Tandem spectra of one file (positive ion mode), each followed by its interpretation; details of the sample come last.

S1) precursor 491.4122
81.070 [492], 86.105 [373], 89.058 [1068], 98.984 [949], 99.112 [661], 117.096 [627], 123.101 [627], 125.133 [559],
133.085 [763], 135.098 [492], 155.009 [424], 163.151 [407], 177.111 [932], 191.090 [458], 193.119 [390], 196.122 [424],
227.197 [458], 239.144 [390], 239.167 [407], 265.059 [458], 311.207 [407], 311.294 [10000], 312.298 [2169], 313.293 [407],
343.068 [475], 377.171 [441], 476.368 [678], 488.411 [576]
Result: By mass alone: 125.133 C9H17+. Formula candidates: C31H55O4+ 0.15. RT = 8.5 min

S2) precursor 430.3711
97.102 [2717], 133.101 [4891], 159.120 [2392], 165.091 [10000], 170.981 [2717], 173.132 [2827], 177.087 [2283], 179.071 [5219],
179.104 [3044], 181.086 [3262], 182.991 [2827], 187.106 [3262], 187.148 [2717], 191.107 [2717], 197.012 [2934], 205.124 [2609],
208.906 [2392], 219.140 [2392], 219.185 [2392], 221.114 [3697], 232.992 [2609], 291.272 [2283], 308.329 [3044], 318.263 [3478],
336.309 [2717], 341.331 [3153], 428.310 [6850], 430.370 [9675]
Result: By mass alone: 173.132 C13H17+, 133.101 C10H13+, 97.102 C7H13+. RT = 8.6 min

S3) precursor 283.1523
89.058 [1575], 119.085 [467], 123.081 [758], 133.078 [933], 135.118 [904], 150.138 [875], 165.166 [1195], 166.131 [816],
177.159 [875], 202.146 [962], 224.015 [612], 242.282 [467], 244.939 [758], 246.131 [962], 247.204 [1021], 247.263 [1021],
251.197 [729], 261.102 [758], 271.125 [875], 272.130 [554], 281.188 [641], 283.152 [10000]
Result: Ion formula probably C15H23O5+. This spectrum alone may not be enough to confirm it. RT = 5.5 min

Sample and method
Species: Homo sapiens
Acquired on: maXis
Preparation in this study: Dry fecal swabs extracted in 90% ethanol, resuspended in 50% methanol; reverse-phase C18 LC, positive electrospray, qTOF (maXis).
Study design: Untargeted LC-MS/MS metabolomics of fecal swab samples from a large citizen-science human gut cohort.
Material: feces
Clinical group: unhealthy (not otherwise specified)
Extract: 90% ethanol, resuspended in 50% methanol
Study: AmericanGut3K dataset
Keywords: Fecal
